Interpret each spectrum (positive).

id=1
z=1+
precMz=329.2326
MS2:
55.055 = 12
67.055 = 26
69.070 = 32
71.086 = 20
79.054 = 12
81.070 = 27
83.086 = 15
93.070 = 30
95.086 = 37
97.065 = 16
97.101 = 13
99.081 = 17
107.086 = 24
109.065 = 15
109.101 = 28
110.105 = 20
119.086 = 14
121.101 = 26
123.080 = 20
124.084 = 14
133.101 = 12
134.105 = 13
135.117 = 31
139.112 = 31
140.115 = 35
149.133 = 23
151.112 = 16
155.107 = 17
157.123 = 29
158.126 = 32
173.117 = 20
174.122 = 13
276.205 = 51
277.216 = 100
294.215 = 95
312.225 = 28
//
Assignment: Tentative composition C18H33O5+. Estimated probability 0.85. Eluted at 10.0 min.
Peak assignments: 173.117 C9H17O3+ | 157.123 C9H17O2+ | 155.107 C9H15O2+ | 151.112 C10H15O+ | 149.133 C11H17+ | 139.112 C9H15O+ | 135.117 C10H15+ | 133.101 C10H13+ | 123.080 C8H11O+ | 121.101 C9H13+ | 119.086 C9H11+ | 109.101 C8H13+ | 109.065 C7H9O+ | 107.086 C8H11+ | 99.081 C6H11O+ | 97.101 C7H13+ | 97.065 C6H9O+ | 95.086 C7H11+ | 93.070 C7H9+ | 83.086 C6H11+ | 81.070 C6H9+ | 79.054 C6H7+ | 71.086 C5H11+ | 69.070 C5H9+ | 67.055 C5H7+ | 55.055 C4H7+

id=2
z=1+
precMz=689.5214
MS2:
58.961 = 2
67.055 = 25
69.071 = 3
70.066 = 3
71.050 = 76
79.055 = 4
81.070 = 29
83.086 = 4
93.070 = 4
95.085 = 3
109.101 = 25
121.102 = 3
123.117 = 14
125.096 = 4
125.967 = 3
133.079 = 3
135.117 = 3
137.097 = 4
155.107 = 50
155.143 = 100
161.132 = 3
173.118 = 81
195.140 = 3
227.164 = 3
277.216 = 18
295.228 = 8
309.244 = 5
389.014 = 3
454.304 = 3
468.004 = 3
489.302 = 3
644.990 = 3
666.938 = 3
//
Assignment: Tentative composition C38H73O10+. Estimated probability 0.75. Eluted at 10.3 min.
Peak assignments: 309.244 C19H33O3+ | 295.228 C18H31O3+ | 277.216 C18H29O2+ | 173.118 C9H17O3+ | 155.143 C10H19O+ | 155.107 C9H15O2+ | 137.097 C9H13O+ | 125.096 C8H13O+ | 123.117 C9H15+ | 109.101 C8H13+ | 83.086 C6H11+ | 81.070 C6H9+ | 71.050 C4H7O+ | 67.055 C5H7+

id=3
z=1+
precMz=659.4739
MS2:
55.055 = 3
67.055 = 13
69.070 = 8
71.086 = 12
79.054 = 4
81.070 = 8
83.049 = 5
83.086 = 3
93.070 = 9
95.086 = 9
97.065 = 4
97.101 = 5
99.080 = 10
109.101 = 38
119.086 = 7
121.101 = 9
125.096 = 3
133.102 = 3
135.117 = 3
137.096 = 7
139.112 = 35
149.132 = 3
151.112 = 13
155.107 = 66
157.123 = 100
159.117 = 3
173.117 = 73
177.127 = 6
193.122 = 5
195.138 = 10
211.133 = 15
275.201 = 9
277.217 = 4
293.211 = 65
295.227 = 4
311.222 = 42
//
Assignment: Formula candidates: C36H67O10+ (score 0.83, explains 100%). The first would be C36H66O10 as [M+H]+. Under C36H67O10+: fragment formulas: 311.222 C18H31O4+, 293.211 C18H29O3+, 275.201 C18H27O2+, 211.133 C12H19O3+, 195.138 C12H19O2+, 193.122 C12H17O2+, 177.127 C12H17O+, 173.117 C9H17O3+, 157.123 C9H17O2+, 155.107 C9H15O2+, 151.112 C10H15O+, 139.112 C9H15O+, 137.096 C9H13O+, 121.101 C9H13+, 119.086 C9H11+, 109.101 C8H13+, 99.080 C6H11O+, 97.101 C7H13+, 95.086 C7H11+, 93.070 C7H9+, 83.049 C5H7O+, 81.070 C6H9+, 71.086 C5H11+, 69.070 C5H9+, 67.055 C5H7+. Eluted at 10.0 min.

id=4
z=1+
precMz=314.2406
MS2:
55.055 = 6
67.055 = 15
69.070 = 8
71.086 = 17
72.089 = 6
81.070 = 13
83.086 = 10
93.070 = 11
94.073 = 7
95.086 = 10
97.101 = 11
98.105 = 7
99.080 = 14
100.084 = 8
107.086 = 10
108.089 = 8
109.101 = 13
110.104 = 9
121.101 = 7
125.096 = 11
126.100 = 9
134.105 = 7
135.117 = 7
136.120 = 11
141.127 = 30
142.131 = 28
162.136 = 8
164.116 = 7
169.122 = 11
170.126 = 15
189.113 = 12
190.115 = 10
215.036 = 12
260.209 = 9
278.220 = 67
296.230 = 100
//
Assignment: The ion is C18H33O4+. The selected precursor is its M+1 isotope peak. Eluted at 10.0 min.

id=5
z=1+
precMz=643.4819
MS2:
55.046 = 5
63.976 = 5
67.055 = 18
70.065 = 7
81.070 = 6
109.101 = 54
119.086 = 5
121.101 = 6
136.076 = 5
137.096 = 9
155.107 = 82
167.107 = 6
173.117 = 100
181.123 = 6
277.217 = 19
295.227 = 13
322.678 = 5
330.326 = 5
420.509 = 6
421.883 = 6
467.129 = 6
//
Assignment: Fragments with one fitting formula: 173.117 C9H17O3+, 155.107 C9H15O2+, 137.096 C9H13O+, 136.076 C8H10NO+, 121.101 C9H13+, 119.086 C9H11+, 109.101 C8H13+, 81.070 C6H9+, 70.065 C4H8N+, 67.055 C5H7+. Eluted at 10.0 min.

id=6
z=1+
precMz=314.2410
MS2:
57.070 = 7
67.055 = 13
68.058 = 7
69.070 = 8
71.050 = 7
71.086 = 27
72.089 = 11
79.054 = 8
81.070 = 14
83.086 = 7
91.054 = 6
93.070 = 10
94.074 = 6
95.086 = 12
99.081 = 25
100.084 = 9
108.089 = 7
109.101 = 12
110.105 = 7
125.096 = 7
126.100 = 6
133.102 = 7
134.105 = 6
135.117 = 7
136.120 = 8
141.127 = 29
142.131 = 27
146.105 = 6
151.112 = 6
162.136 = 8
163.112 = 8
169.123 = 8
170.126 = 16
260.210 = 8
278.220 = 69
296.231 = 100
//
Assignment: The ion is C18H33O4+. The selected precursor is its M+1 isotope peak. Eluted at 10.4 min.

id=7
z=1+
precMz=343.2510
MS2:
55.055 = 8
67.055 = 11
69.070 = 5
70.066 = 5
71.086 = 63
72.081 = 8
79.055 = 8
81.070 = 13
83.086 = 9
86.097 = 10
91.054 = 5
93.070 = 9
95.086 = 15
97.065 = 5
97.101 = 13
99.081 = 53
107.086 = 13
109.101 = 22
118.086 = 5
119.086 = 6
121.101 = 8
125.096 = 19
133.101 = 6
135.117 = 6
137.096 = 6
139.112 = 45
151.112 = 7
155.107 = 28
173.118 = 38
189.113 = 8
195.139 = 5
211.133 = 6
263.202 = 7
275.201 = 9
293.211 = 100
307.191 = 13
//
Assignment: Fragments with one fitting formula: 151.112 C10H15O+, 139.112 C9H15O+, 137.096 C9H13O+, 135.117 C10H15+, 133.101 C10H13+, 125.096 C8H13O+, 121.101 C9H13+, 119.086 C9H11+, 109.101 C8H13+, 107.086 C8H11+, 99.081 C6H11O+, 97.101 C7H13+, 97.065 C6H9O+, 95.086 C7H11+, 93.070 C7H9+, 86.097 C5H12N+, 83.086 C6H11+, 81.070 C6H9+, 79.055 C6H7+, 72.081 C4H10N+, 71.086 C5H11+, 69.070 C5H9+, 67.055 C5H7+, 55.055 C4H7+. Eluted at 10.4 min.

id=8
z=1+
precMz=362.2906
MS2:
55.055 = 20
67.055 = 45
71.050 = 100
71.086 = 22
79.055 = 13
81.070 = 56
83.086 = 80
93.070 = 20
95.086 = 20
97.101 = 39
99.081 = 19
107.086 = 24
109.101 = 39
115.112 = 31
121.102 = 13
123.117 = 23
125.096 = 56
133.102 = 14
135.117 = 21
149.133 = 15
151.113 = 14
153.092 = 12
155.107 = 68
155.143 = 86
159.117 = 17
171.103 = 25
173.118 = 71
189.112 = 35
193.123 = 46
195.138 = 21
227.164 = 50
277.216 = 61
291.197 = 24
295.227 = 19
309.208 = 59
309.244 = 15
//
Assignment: A weak lead: FA 19:1;O3, C19H36O5, [M+NH4]+. Estimated probability 0.63. Eluted at 10.2 min.
Peak assignments: 295.227 C18H31O3+ (CH9NO2 lost) | 277.216 C18H29O2+ (CH11NO3 lost) | 195.138 C12H19O2+ | 193.123 C12H17O2+ | 189.112 C9H17O4+ | 173.118 C9H17O3+ | 171.103 C9H15O3+ | 159.117 C12H15+ | 155.143 C10H19O+ | 155.107 C9H15O2+ | 153.092 C9H13O2+ | 151.113 C10H15O+ | 149.133 C11H17+ | 135.117 C10H15+ | 133.102 C10H13+ | 125.096 C8H13O+ | 123.117 C9H15+ | 121.102 C9H13+ | 115.112 C7H15O+ | 109.101 C8H13+ | 107.086 C8H11+ | 99.081 C6H11O+ | 97.101 C7H13+ | 95.086 C7H11+ | 93.070 C7H9+ | 83.086 C6H11+ | 81.070 C6H9+ | 79.055 C6H7+ | 71.086 C5H11+ | 71.050 C4H7O+ | 67.055 C5H7+ | 55.055 C4H7+

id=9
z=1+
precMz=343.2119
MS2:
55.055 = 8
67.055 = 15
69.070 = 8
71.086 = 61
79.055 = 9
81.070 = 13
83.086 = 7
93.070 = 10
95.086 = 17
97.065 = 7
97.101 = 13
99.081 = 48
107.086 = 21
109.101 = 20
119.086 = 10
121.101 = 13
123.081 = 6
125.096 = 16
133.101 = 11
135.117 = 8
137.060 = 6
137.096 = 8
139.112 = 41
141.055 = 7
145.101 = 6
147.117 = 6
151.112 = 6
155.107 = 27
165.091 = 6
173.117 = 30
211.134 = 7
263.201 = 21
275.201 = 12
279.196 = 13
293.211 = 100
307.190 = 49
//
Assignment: The ion is C18H31O6+. Estimated probability 0.96. Eluted at 10.4 min.
Peak assignments: 307.190 C18H27O4+ (2 H2O lost) | 279.196 C17H27O3+ (CH2O2 + H2O lost) | 263.201 C17H27O2+ (CH4O4 lost) | 211.134 C12H19O3+ | 173.117 C9H17O3+ | 165.091 C10H13O2+ | 155.107 C9H15O2+ | 151.112 C10H15O+ | 147.117 C11H15+ | 145.101 C11H13+ | 141.055 C7H9O3+ | 139.112 C9H15O+ | 137.096 C9H13O+ | 137.060 C8H9O2+ | 135.117 C10H15+ | 133.101 C10H13+ | 125.096 C8H13O+ | 123.081 C8H11O+ | 121.101 C9H13+ | 119.086 C9H11+ | 109.101 C8H13+ | 107.086 C8H11+ | 99.081 C6H11O+ | 97.101 C7H13+ | 97.065 C6H9O+ | 95.086 C7H11+ | 93.070 C7H9+ | 83.086 C6H11+ | 81.070 C6H9+ | 79.055 C6H7+ | 71.086 C5H11+ | 69.070 C5H9+ | 67.055 C5H7+ | 55.055 C4H7+

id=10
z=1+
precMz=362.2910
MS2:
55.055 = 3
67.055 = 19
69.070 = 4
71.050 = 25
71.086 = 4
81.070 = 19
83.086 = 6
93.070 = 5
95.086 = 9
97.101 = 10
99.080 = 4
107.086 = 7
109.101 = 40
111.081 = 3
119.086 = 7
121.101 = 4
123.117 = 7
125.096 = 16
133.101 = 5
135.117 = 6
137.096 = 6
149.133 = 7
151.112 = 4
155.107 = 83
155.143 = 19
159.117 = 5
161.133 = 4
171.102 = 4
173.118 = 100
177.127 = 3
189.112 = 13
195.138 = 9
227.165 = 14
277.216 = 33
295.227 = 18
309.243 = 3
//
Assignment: C19H40NO5+; most likely C19H36O5 as [M+NH4]+. No structure assigned. Estimated probability 0.94. Eluted at 10.4 min.
Peak assignments: 295.227 C18H31O3+ (CH9NO2 lost) | 277.216 C18H29O2+ (CH11NO3 lost) | 195.138 C12H19O2+ | 189.112 C9H17O4+ | 173.118 C9H17O3+ | 171.102 C9H15O3+ | 159.117 C12H15+ | 155.143 C10H19O+ | 155.107 C9H15O2+ | 149.133 C11H17+ | 137.096 C9H13O+ | 135.117 C10H15+ | 133.101 C10H13+ | 125.096 C8H13O+ | 123.117 C9H15+ | 121.101 C9H13+ | 119.086 C9H11+ | 109.101 C8H13+ | 107.086 C8H11+ | 97.101 C7H13+ | 95.086 C7H11+ | 93.070 C7H9+ | 83.086 C6H11+ | 81.070 C6H9+ | 71.050 C4H7O+ | 67.055 C5H7+

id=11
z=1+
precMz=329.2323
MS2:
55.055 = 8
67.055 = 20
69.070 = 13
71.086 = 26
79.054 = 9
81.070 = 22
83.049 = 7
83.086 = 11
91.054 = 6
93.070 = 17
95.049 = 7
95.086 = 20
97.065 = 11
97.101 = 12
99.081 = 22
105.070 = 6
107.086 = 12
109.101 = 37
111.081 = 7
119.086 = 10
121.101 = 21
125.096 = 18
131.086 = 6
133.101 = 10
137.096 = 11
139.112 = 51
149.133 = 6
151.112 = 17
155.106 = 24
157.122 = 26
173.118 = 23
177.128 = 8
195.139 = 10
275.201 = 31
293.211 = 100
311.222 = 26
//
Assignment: A weak lead: FA 18:2;O3, C18H32O5, [M+H]+. Estimated probability 0.53. Eluted at 10.1 min.
Peak assignments: 311.222 C18H31O4+ (H2O lost) | 293.211 C18H29O3+ (2 H2O lost) | 275.201 C18H27O2+ (3 H2O lost) | 195.139 C12H19O2+ | 177.128 C12H17O+ | 173.118 C9H17O3+ | 157.122 C9H17O2+ | 155.106 C9H15O2+ | 151.112 C10H15O+ | 149.133 C11H17+ | 139.112 C9H15O+ | 137.096 C9H13O+ | 133.101 C10H13+ | 131.086 C10H11+ | 125.096 C8H13O+ | 121.101 C9H13+ | 119.086 C9H11+ | 111.081 C7H11O+ | 109.101 C8H13+ | 107.086 C8H11+ | 105.070 C8H9+ | 99.081 C6H11O+ | 97.101 C7H13+ | 97.065 C6H9O+ | 95.086 C7H11+ | 95.049 C6H7O+ | 93.070 C7H9+ | 91.054 C7H7+ | 83.086 C6H11+ | 83.049 C5H7O+ | 81.070 C6H9+ | 79.054 C6H7+ | 71.086 C5H11+ | 69.070 C5H9+ | 67.055 C5H7+ | 55.055 C4H7+

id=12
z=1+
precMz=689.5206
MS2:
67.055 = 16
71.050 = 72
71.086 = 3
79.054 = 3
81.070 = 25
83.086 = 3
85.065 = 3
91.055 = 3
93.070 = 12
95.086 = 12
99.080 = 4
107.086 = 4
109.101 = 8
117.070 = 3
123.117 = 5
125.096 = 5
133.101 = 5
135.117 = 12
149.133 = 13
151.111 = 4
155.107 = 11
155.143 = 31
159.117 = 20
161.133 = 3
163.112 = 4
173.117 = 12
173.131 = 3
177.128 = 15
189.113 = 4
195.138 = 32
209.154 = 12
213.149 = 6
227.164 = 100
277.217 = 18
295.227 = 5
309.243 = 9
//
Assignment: Tentative composition C38H73O10+. Estimated probability 0.75. Eluted at 10.4 min.
Peak assignments: 309.243 C19H33O3+ | 295.227 C18H31O3+ | 277.217 C18H29O2+ | 227.164 C13H23O3+ | 213.149 C12H21O3+ | 209.154 C13H21O2+ | 195.138 C12H19O2+ | 189.113 C9H17O4+ | 177.128 C12H17O+ | 173.117 C9H17O3+ | 163.112 C11H15O+ | 159.117 C12H15+ | 155.143 C10H19O+ | 155.107 C9H15O2+ | 149.133 C11H17+ | 135.117 C10H15+ | 133.101 C10H13+ | 125.096 C8H13O+ | 123.117 C9H15+ | 109.101 C8H13+ | 95.086 C7H11+ | 93.070 C7H9+ | 81.070 C6H9+ | 71.050 C4H7O+ | 67.055 C5H7+

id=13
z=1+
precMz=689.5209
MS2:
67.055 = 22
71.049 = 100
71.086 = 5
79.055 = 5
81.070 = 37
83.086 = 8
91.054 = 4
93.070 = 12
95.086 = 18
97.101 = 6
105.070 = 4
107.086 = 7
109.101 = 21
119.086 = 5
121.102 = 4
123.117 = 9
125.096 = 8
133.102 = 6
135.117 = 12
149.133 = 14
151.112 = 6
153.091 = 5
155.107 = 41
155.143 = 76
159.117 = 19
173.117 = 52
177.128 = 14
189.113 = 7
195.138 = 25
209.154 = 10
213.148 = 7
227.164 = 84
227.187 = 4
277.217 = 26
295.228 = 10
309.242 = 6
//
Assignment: Tentative composition C38H73O10+. Estimated probability 0.75. Eluted at 10.5 min.
Peak assignments: 309.242 C19H33O3+ | 295.228 C18H31O3+ | 277.217 C18H29O2+ | 227.164 C13H23O3+ | 213.148 C12H21O3+ | 209.154 C13H21O2+ | 195.138 C12H19O2+ | 189.113 C9H17O4+ | 177.128 C12H17O+ | 173.117 C9H17O3+ | 159.117 C12H15+ | 155.143 C10H19O+ | 155.107 C9H15O2+ | 153.091 C9H13O2+ | 151.112 C10H15O+ | 149.133 C11H17+ | 135.117 C10H15+ | 133.102 C10H13+ | 125.096 C8H13O+ | 123.117 C9H15+ | 119.086 C9H11+ | 109.101 C8H13+ | 107.086 C8H11+ | 97.101 C7H13+ | 95.086 C7H11+ | 93.070 C7H9+ | 83.086 C6H11+ | 81.070 C6H9+ | 79.055 C6H7+ | 71.086 C5H11+ | 71.049 C4H7O+ | 67.055 C5H7+

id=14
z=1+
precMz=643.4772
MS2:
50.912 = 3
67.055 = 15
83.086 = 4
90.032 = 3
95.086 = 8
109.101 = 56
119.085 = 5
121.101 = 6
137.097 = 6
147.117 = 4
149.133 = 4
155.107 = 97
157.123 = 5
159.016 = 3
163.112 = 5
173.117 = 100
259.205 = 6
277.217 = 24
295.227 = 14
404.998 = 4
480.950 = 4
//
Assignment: Tentative composition C36H67O9+. This ion alone may not settle the call. Estimated probability 0.61. Eluted at 10.0 min.
Peak assignments: 295.227 C18H31O3+ | 277.217 C18H29O2+ | 259.205 C18H27O+ | 173.117 C9H17O3+ | 163.112 C11H15O+ | 157.123 C9H17O2+ | 155.107 C9H15O2+ | 149.133 C11H17+ | 137.097 C9H13O+ | 121.101 C9H13+ | 119.085 C9H11+ | 109.101 C8H13+ | 95.086 C7H11+ | 83.086 C6H11+ | 67.055 C5H7+

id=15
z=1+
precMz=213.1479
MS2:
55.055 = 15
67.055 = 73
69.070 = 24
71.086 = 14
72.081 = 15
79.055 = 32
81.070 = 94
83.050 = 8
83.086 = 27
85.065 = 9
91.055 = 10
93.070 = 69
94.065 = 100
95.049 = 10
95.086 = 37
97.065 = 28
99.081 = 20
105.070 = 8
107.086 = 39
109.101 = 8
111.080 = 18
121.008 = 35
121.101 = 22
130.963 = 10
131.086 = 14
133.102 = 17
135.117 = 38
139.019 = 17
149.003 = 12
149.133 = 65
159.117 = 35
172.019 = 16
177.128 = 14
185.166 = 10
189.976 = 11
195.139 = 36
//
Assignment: The ion is C12H21O3+. Estimated probability 1.00. Eluted at 10.1 min.
Ranked candidates for C12H22O4 [M+H-H2O]+: Dodecanedioic acid, O=C(O)CCCCCCCCCCC(=O)O, p=0.13 | something else, p=0.87
Peak assignments: 195.139 C12H19O2+ (H2O lost) | 177.128 C12H17O+ (2 H2O lost) | 159.117 C12H15+ (3 H2O lost) | 149.133 C11H17+ (CH2O2 + H2O lost) | 135.117 C10H15+ (C2H6O3 lost) | 133.102 C10H13+ (C2H8O3 lost) | 131.086 C10H11+ (C2H10O3 lost) | 121.101 C9H13+ (C3H8O3 lost) | 111.080 C7H11O+ | 109.101 C8H13+ | 107.086 C8H11+ | 105.070 C8H9+ | 99.081 C6H11O+ | 97.065 C6H9O+ | 95.086 C7H11+ | 95.049 C6H7O+ | 93.070 C7H9+ | 91.055 C7H7+ | 85.065 C5H9O+ | 83.086 C6H11+ | 83.050 C5H7O+ | 81.070 C6H9+ | 79.055 C6H7+ | 71.086 C5H11+ | 69.070 C5H9+ | 67.055 C5H7+ | 55.055 C4H7+

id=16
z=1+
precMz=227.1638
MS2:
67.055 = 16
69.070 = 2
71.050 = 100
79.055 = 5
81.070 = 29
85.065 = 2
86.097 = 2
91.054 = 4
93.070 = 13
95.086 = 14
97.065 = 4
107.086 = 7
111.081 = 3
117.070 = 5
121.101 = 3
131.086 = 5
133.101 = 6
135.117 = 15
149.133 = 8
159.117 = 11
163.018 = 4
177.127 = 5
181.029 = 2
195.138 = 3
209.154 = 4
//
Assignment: A weak lead: FA 12:2;O methyl ester, C13H22O3, [M+H]+. Estimated probability 0.59. Eluted at 10.3 min.
Peak assignments: 177.127 C12H17O+ (CH6O2 lost) | 159.117 C12H15+ (CH8O3 lost) | 149.133 C11H17+ (C2H6O3 lost) | 135.117 C10H15+ (C3H8O3 lost) | 133.101 C10H13+ (C3H10O3 lost) | 131.086 C10H11+ (C3H12O3 lost) | 117.070 C9H9+ | 107.086 C8H11+ | 95.086 C7H11+ | 93.070 C7H9+ | 81.070 C6H9+ | 79.055 C6H7+ | 71.050 C4H7O+ | 67.055 C5H7+

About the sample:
Source given for the study: 818|Bacteroides thetaiotaomicron
Acquired on: Q Exactive
Sample: treatment: Tomato extract; time: 0 h; method: C18 reverse phase, positive mode, Q Exactive; medium: PSB; extract: C18 SPE, methanol-water (1:1)
Data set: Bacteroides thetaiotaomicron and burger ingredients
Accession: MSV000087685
